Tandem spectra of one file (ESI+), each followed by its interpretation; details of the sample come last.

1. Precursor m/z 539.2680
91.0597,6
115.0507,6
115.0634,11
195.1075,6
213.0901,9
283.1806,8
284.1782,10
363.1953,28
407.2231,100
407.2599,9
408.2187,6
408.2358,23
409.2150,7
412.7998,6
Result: Mass differences fit C5H8O4 to 407.2231. Small ions: 115.0507 C4H7N2O2+. Formula: undetermined. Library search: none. It comes off at 224 s.

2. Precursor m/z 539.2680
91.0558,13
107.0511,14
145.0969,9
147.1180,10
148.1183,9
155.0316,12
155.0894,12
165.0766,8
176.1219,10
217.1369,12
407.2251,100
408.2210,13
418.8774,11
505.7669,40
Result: Mass differences fit C5H8O4 to 407.2251. Small ions: 147.1180 C11H15+. Formula: undetermined. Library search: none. It comes off at 226 s.

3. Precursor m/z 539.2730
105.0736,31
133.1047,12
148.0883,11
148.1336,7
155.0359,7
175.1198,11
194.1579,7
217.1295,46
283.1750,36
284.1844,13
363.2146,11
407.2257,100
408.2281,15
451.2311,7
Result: Small ions: 148.1336 C7H18NO2+. Formula: undetermined. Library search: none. It comes off at 227 s.

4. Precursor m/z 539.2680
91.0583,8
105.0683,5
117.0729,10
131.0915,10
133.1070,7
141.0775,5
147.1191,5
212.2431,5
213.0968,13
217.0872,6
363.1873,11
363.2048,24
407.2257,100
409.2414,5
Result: Best ion formula, uncertain: C31H39O8+. (p = 0.57). It comes off at 229 s.
Peak formulas, by exact mass: 217.0872: C13H13O3+ | 363.2048: C17H31O8+ | 407.2257: C26H31O4+ | 409.2414: C26H33O4+

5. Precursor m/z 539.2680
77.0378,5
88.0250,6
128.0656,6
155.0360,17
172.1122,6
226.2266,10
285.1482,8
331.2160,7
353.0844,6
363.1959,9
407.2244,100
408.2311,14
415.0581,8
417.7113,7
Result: Mass differences fit C5H8O4 to 407.2244. Formula: undetermined. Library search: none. It comes off at 229 s.

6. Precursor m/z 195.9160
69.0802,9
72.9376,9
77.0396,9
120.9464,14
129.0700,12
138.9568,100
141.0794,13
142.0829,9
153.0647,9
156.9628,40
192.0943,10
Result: Likely inorganic or metal-containing ion. (p = 0.80). It comes off at 231 s.

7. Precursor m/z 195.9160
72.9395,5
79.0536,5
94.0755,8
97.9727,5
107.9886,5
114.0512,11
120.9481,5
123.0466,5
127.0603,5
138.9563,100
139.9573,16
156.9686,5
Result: Likely inorganic or metal-containing ion. (p = 0.80). It comes off at 233 s.

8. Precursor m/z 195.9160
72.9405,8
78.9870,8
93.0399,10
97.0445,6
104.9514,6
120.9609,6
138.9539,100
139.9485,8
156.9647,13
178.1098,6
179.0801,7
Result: Likely inorganic or metal-containing ion. (p = 0.80). It comes off at 238 s.

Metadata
Organism or sample type: Bacillus velezensis and Rhizoctonia solani
MS platform: Xevo G2 Q-Tof
Preparation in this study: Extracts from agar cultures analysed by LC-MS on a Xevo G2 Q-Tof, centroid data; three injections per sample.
Treatment: co-culture with R. solani
Setting: co-culture zone, B. velezensis side
Data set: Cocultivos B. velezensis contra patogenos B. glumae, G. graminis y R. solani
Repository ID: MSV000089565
